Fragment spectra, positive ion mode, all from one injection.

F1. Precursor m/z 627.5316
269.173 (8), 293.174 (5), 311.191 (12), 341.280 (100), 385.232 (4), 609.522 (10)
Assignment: Best ion formula, uncertain: C41H71O4+. A better scan would help confirm this. Much of the strong signal is not assigned to this ion. Eluted at 3172 s.

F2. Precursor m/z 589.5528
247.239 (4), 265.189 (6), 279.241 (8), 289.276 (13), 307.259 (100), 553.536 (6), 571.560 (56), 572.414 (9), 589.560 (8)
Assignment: Composition C39H73O3+; not identified further. A better scan would help confirm this. Much of the strong signal is not assigned to this ion. Eluted at 3191 s.

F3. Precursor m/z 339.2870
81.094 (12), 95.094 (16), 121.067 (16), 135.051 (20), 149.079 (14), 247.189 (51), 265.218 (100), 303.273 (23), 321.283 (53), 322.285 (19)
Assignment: Composition C21H39O3+; not identified further. A better scan would help confirm this. Much of the strong signal is not assigned to this ion. Eluted at 3208 s.

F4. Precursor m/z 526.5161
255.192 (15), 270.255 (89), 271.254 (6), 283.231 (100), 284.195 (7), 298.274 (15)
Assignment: Composition C33H68NO3+; not identified further. A better scan would help confirm this. Eluted at 3211 s.

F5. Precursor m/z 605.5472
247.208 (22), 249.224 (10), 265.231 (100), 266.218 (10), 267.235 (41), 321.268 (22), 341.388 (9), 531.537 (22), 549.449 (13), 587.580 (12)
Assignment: Best ion formula, uncertain: C39H73O4+. A better scan would help confirm this. Eluted at 3202 s.

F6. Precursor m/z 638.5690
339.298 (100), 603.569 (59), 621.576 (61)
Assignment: Best ion formula, uncertain: C39H76NO5+. Much of the strong signal is not assigned to this ion. Eluted at 3212 s.

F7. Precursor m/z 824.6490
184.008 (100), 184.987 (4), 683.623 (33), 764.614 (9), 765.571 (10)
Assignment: Best ion formula, uncertain: C48H91NO7P+. A better scan would help confirm this. Confidence 0.82. Eluted at 3171 s.

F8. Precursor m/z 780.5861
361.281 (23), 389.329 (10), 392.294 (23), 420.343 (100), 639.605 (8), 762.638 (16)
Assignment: Best ion formula, uncertain: C45H83NO7P+. Eluted at 3210 s.

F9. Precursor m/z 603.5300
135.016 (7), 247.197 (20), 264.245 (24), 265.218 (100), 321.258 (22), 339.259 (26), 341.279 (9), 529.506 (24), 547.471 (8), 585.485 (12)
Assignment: Best ion formula, uncertain: C39H71O4+. A better scan would help confirm this. Eluted at 3215 s.

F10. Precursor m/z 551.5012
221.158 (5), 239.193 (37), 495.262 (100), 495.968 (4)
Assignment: Composition C35H67O4+; not identified further. A better scan would help confirm this. Much of the strong signal is not assigned to this ion. Eluted at 3217 s.

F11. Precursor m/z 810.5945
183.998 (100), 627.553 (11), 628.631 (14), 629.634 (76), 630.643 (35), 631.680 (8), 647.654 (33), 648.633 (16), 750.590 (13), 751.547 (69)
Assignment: Best ion formula, uncertain: C46H85NO8P+. A better scan would help confirm this. Eluted at 3178 s.

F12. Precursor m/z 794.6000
184.012 (100), 406.302 (7), 653.560 (100, C40H78O4P+ (C6H7NO3 lost)), 735.559 (57), 776.539 (4)
Assignment: Best ion formula, uncertain: C46H85NO7P+. A better scan would help confirm this. Confidence 0.58. Eluted at 3189 s.

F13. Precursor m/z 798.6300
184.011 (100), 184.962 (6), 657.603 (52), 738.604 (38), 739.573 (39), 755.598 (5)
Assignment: Best ion formula, uncertain: C46H89NO7P+. A better scan would help confirm this. Much of the strong signal is not assigned to this ion. Eluted at 3219 s.

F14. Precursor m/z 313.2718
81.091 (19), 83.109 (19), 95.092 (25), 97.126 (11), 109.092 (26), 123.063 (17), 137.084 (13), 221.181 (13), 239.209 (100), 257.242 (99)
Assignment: Composition C19H37O3+; not identified further. A better scan would help confirm this. Much of the strong signal is not assigned to this ion. Eluted at 3213 s.

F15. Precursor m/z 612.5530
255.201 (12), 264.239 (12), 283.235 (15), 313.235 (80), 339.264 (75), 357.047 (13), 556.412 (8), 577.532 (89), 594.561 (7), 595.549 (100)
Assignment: Best ion formula, uncertain: C37H74NO5+. Eluted at 3197 s.

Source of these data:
Sample origin: Homo sapiens
Instrument: LTQ Orbitrap Velos
Preparation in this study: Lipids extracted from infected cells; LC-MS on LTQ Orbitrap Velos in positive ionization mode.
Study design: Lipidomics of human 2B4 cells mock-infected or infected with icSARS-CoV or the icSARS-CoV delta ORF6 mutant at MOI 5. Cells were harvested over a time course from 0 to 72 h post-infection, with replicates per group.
Run details: dose: MOI 5; method: lipidomics, positive ionization, LTQ Orbitrap Velos; strain: 2B4; time: 12 h post-infection; material: cells; treatment: mock infection
Data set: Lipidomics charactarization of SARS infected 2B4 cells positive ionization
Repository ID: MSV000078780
